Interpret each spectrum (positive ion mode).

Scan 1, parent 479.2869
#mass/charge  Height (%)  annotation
479.2860  100  C27H40N2NaO4+ (precursor)
343.1972  21  C18H28N2NaO3+ loss of C9H12O
136.0738  2  C6H11NNaO+
344.1995  2
345.1729  2
295.1349  2
345.2080  2
341.1916  2
212.9211  2
149.0733  2
159.0884  2  C8H12N2Na+
477.2744  2
168.1037  1
339.2348  1
Best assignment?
Likely formula C27H40N2O4 ([M+Na]+, ion C27H40N2NaO4+). Likely class: Carboxylic acids and derivatives. Another ion of the same compound would help confirm this. Estimated probability 0.88. Retention 4.3 min.

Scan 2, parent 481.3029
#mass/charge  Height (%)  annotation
481.3030  100  C27H42N2NaO4+ (precursor)
345.2134  19  C18H30N2NaO3+ loss of C9H12O
343.1994  7
346.2159  6
178.1200  2  C9H17NNaO+
416.2721  1
344.1888  1
153.1025  1  C8H13N2O+
465.6873  1
137.0790  1
449.2964  1
478.7882  1
329.1797  1
What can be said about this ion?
Likely formula C27H42N2O4 ([M+Na]+, ion C27H42N2NaO4+). Likely class: Carboxylic acids and derivatives. Another ion of the same compound would help confirm this. Estimated probability 0.89. Retention 5.4 min.

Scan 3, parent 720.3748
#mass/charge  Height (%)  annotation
720.3751  100  C42H50N5O6+ (precursor)
312.1195  17  C13H18N3O6+
431.2439  16  C26H31N4O2+
432.2485  5
622.3110  4  C39H44NO6+ loss of C3H6N4
556.2592  4
291.1606  4
313.1273  3  C16H17N4O3+
622.3492  3
470.2549  3
463.6656  3
620.2496  3  C35H34N5O6+ loss of C7H16
400.2104  3
435.1806  3
371.6945  3
433.2372  3
345.1418  3
623.3414  3  C37H45N5O4+•
245.0621  2  C8H11N3O6+•
341.1813  2  C15H25N4O5+
363.2038  2
273.1016  2  C18H13N2O+
Annotation?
Ion formula probably C42H50N5O6+. Estimated probability 0.56. Retention 5.4 min.

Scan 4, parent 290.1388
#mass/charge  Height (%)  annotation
164.1062  100  C10H14NO+ loss of C6H6O3
99.0445  33  C5H7O2+ loss of C11H13NO2
290.1389  15  C16H20NO4+ (precursor)
165.1098  10
149.0820  6
262.1432  5  C15H20NO3+ loss of CO
132.0803  5  C9H10N+ loss of C7H10O4
135.0802  3
123.0812  2
121.0672  2
163.0996  2
164.8822  2
Which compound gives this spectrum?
Ion formula probably C16H20NO4+. Estimated probability 0.57. Retention 5.5 min.

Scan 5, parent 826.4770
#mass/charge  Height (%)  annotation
826.4796  100  C44H68N5O8S+ (precursor)
156.1015  61  C8H14NO2+
383.2901  58  C21H39N2O4+
444.1928  55
256.1888  52
359.1425  43
116.0704  31  C5H10NO2+
243.1695  26  C12H23N2O3+
571.2924  26  C30H43N4O5S+
445.1978  25
182.0618  20  C7H10N4S+•
213.1589  20  C11H21N2O2+
331.1456  19
100.1125  19  C6H14N+
257.1907  16
182.1174  15  C10H16NO2+
128.1070  15  C7H14NO+
468.3442  13
499.2605  13  C28H39N2O4S+
384.2893  12  C25H38NO2+
123.1154  11  C9H15+
360.1496  10
Best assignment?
Likely formula C44H67N5O8S ([M+H]+, ion C44H68N5O8S+). Likely class: Peptidomimetics. Estimated probability 0.95. Retention 6.1 min.
Structure candidates for C44H67N5O8S [M+H]+, most likely first: Apratoxin C, CCC(C)C1C(=O)N2CCCC2C(=O)OC(C(C)C)CC(C)CC(O)C(C)C2=NC(C=C(C)C(=O)NC(Cc3ccc(OC)cc3)C(=O)N(C)C(C)C(=O)N1C)CS2: 0.30; C=C1C2=NC(CCC(=O)NC(Cc3ccc(OC)cc3)C(=O)N(C)C(C)C(=O)N(C)C(C(C)CC)C(=O)N3CCCC3C(=O)OC(C(C)(C)C)CC(C)CC1O)CS2: 0.04; none of these: 0.66

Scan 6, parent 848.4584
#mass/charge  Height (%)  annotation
848.4584  100  C44H67N5NaO8S+ (precursor)
593.2764  26
594.2804  16
708.3358  16  C35H51N5NaO7S+ loss of C9H16O
444.1978  7
709.3422  6
412.1690  6
484.1895  5
537.2466  5
485.1874  5
466.1711  4
331.1490  4
710.3453  4
213.1584  3  C11H21N2O2+
182.1187  3
611.2966  3
595.2773  2
240.1019  2
268.1713  2  C15H26NOS+
445.1958  2
166.0806  2
485.1538  2
Identity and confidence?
Likely formula C44H67N5O8S ([M+Na]+, ion C44H67N5NaO8S+). Likely class: Peptidomimetics. Another ion of the same compound would help confirm this. Estimated probability 0.88. Retention 6.1 min.

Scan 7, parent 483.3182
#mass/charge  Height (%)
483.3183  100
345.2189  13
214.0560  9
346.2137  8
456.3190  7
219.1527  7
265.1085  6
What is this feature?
The ion is C27H44N2NaO4+. Another ion of the same compound would help confirm this. Retention 6.3 min.

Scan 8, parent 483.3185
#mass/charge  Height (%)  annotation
483.3186  100  C27H44N2NaO4+ (precursor)
345.2125  23  C18H30N2NaO3+ loss of C9H14O
481.2983  8
346.2199  6  C18H31N2NaO3+•
137.0833  3  C8H11NO+•
269.2000  3  C18H25N2+
329.1872  2
214.0544  2
What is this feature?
[M+Na]+ of C27H44N2O4; a weak lead is C=CCCCCC(C)C(=O)NCCCCC1C(OC)=CC(=O)N1C(=O)C(C)CCCCC=C or something close to it. Another ion of the same compound would help confirm this. Estimated probability 0.51. Retention 6.3 min.

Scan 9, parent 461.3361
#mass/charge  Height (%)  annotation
323.2304  100  C18H31N2O3+ loss of C9H14O
168.1011  45  C9H14NO2+
136.0753  33  C8H10NO+
185.1272  25  C9H17N2O2+
324.2355  23
153.1020  9  C8H13N2O+
325.2373  9
169.1033  7
321.2115  4
91.0830  4
168.0486  4
102.1235  3
150.0887  3
291.1988  3
170.1078  2
305.2122  2
137.0924  2
139.1147  2
140.0999  2
Which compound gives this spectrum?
[M+H]+ of C27H44N2O4; a weak lead is C=CCCCCC(C)C(=O)NCCCCC1C(OC)=CC(=O)N1C(=O)C(C)CCCCC=C or something close to it. Likely class: Carboxylic acids and derivatives. Estimated probability 0.51. Retention 6.3 min.
Structure candidates for C27H44N2O4 [M+H]+, most likely first: C=CCCCCC(C)C(=O)NCCCCC1C(OC)=CC(=O)N1C(=O)C(C)CCCCC=C: 0.40; none of these: 0.60

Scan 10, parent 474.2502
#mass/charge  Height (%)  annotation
438.2735  100  C23H42ClNNaO3+ loss of HCl
440.2711  29
439.2758  26
474.2502  16  C23H43Cl2NNaO3+ (precursor)
441.2742  7
402.2970  6
435.2592  3
440.2136  3
438.3545  2
257.1313  2
Annotation?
Likely formula C23H43Cl2NO3 ([M+Na]+, ion C23H43Cl2NNaO3+). Likely class: Fatty Acyls. Another ion of the same compound would help confirm this. Estimated probability 0.85. Retention 7.1 min.

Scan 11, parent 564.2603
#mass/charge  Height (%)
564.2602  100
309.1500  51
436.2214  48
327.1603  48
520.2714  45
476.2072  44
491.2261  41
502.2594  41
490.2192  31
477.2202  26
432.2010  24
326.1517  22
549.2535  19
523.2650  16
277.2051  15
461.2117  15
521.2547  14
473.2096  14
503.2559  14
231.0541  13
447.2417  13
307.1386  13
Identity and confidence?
Mass differences fit HNCO to 521.2547, CO2 to 520.2714. Retention 7.5 min.

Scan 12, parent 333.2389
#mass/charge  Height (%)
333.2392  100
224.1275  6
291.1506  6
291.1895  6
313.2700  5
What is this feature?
Ion formula probably C19H34NaO3+. Retention 7.5 min.

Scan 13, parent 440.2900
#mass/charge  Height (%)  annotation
404.3138  100  C23H43NNaO3+ loss of HCl
405.3171  23
440.2873  19  C23H44ClNNaO3+ (precursor)
406.3184  3
What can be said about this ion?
Likely formula C23H44ClNO3 ([M+Na]+, ion C23H44ClNNaO3+). Estimated probability 0.78. Retention 7.7 min.
Structure candidates for C23H44ClNO3 [M+Na]+, most likely first: Columbamide H, CCCCCCCCC(Cl)CCCCC=CCCC(=O)N(C)C(CO)COC: 0.26; methyl 3-chloro-2-hydroxyiminodocosanoate, CCCCCCCCCCCCCCCCCCCC(Cl)C(=NO)C(=O)OC: 0.04; none of these: 0.70

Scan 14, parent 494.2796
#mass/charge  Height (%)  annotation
398.2822  100  C23H41ClNO2+ loss of C2H5ClO2
426.2762  33  C24H41ClNO3+ loss of CH5ClO
434.2586  29  C23H42Cl2NO2+ loss of C2H4O2
362.3053  29  C23H40NO2+ loss of C2H6Cl2O2
399.2826  29
436.2542  25
494.2805  24  C25H46Cl2NO4+ (precursor)
462.2509  20  C24H42Cl2NO3+ loss of CH4O
400.2778  16
435.2625  15
162.1122  14  C7H16NO3+
464.2486  11
390.2991  10
102.0909  10  C5H12NO+
427.2831  10
428.2700  9  C21H44Cl2NO3+ loss of C4H2O
144.1025  8
401.2848  6
437.2589  6
458.2970  6
384.2655  5  C22H39ClNO2+ loss of C3H7ClO2
156.1042  5
Best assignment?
[M+H]+ of C25H45Cl2NO4; a weak lead is Columbamide F, COCC(COC(C)=O)N(C)C(=O)CCC=CCCCCC(Cl)CCCCCCCCCl or something close to it. Likely class: Fatty Acyls. Estimated probability 0.52. Retention 8.0 min.
Structure candidates for C25H45Cl2NO4 [M+H]+, most likely first: Columbamide F, COCC(COC(C)=O)N(C)C(=O)CCC=CCCCCC(Cl)CCCCCCCCCl: 0.40; none of these: 0.60

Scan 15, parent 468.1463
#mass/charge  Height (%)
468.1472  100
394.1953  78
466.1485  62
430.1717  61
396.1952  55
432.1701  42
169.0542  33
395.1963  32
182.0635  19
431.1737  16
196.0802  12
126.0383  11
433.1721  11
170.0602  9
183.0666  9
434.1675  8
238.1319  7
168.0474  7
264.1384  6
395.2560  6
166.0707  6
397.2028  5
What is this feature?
Mass differences fit HCl to 432.1701. Retention 8.2 min.

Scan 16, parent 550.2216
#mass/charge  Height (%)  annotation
432.2419  100  C23H40Cl2NO2+ loss of C2H4ClNaO2
514.2473  77  C25H43Cl2NNaO4+ loss of HCl
434.2404  66
396.2662  65  C23H39ClNO2+ loss of C2H5Cl2NaO2
550.2228  62  C25H44Cl3NNaO4+ (precursor)
516.2408  52
515.2467  37
433.2461  25
398.2618  24
435.2423  19
331.2163  17
397.2699  12
517.2416  12
436.2349  8
480.2539  7
399.2686  7
396.2104  6
508.9709  6
295.1944  5  C16H33Cl2+
518.2369  5
470.2177  4  C23H39Cl2NNaO3+ loss of C2H5ClO
137.9606  4
Annotation?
[M+Na]+ of C25H44Cl3NO4; a weak lead is Columbamide G, COCC(COC(C)=O)N(C)C(=O)CCC=CCCCCC(Cl)CCCCCCCC(Cl)Cl or something close to it. This scan alone may not settle the call. Estimated probability 0.62. Retention 8.2 min.
Structure candidates for C25H44Cl3NO4 [M+Na]+, most likely first: Columbamide G, COCC(COC(C)=O)N(C)C(=O)CCC=CCCCCC(Cl)CCCCCCCC(Cl)Cl: 0.62; none of these: 0.38

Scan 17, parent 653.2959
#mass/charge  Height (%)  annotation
653.2940  100  C37H41N4O7+ (precursor)
539.2625  24  C32H35N4O4+ loss of C5H6O3
565.2444  24  C33H33N4O5+ loss of C4H8O2
466.2376  19  C31H32NO3+ loss of C6H9N3O4
538.2560  18
523.2675  16
521.2513  14
492.2131  13
612.2480  13
451.2198  12  C26H31N2O5+
609.3120  12
503.2430  12
493.2550  11  C30H37O6+ loss of C7H4N4O
566.2515  11  C35H36NO6+ loss of C2H5N3O
650.9304  11
314.1738  8  C19H24NO3+
504.2409  8  C36H30N3+ loss of CH11NO7
493.2055  8  C26H29N4O6+ loss of C11H12O
523.2293  8  C28H33N3O7+•
467.2425  8
175.0770  7
651.4173  7
Which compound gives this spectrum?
Likely formula C37H40N4O7 ([M+H]+, ion C37H41N4O7+). This scan alone may not settle the call. Estimated probability 0.77. Retention 8.3 min.

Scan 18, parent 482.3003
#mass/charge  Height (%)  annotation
364.3195  100  C23H42NO2+ loss of C2H4ClNaO2
400.2969  96  C23H43ClNO2+ loss of C2H3NaO2
482.3001  66  C25H46ClNNaO4+ (precursor)
402.2924  53
401.3012  33
365.3244  24
446.3247  23  C25H45NNaO4+ loss of HCl
447.3242  18
403.3022  7
439.3156  7
98.0574  6  C3H9NNaO+
400.1028  6
403.3558  6
403.2496  4
What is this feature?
Likely formula C25H46ClNO4 ([M+Na]+, ion C25H46ClNNaO4+). Estimated probability 0.76. Retention 8.5 min.
Structure candidates for C25H46ClNO4 [M+Na]+, most likely first: CCCCCCCCC(Cl)CCCCC=CCCC(=O)N(C)C(COC)COC(C)=O (in silico): 0.16; CCCCCCC(Cl)CCCCCCC=CCCC(=O)N(C)C(COC)COC(C)=O (in silico): 0.03; none of these: 0.81

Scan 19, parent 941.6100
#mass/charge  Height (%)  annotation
446.3232  100
482.2993  94
364.3197  69  C23H42NO2+
484.2958  30
483.3031  28
365.3208  22
447.3271  21
400.2989  19  C29H38N+
485.3027  12
448.3368  9  C25H47NNaO4+
268.1461  5  C15H23ClNO+
447.2511  4
401.3018  3
400.2494  3
Identity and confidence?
Likely formula C25H46ClNO4 ([2M+Na]+, ion C50H92Cl2N2NaO8+). Another ion of the same compound would help confirm this. Estimated probability 0.89. Retention 8.6 min.

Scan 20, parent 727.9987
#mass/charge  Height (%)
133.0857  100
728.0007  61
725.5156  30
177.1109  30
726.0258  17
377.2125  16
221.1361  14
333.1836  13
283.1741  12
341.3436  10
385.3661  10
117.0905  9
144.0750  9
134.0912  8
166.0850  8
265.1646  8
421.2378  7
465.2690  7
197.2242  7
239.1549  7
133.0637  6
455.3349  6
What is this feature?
Low-mass fragments fit 133.0857 C6H13O3+. Often a marker: 133.0857 (polyethylene glycol unit); isomers are possible. Retention 9.0 min.

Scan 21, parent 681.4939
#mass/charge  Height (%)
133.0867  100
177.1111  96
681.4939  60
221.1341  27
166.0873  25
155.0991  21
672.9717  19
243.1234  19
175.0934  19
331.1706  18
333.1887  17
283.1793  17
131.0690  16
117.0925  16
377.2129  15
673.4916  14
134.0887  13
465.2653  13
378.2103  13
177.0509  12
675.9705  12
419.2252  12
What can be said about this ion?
Not annotated. Retention 9.1 min.

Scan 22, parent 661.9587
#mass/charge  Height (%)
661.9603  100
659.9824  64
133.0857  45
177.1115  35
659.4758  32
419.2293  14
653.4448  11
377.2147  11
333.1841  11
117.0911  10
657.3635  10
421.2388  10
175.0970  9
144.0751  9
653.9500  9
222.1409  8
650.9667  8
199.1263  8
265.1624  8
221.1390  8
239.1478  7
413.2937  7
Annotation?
Low-mass fragments fit 133.0857 C6H13O3+, 117.0911 C6H13O2+. Often a marker: 133.0857 (polyethylene glycol unit); isomers are possible. Retention 9.1 min.

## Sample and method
Source: Alcyonacea (coral)
MS platform: maXis 4G
Preparation in this study: Extracts analysed on a maXis 4G Q-TOF mass spectrometer.
Sample: material: coral extract; method: maXis 4G, LC-MS/MS
Title: SIO coral
Keywords: coral
MassIVE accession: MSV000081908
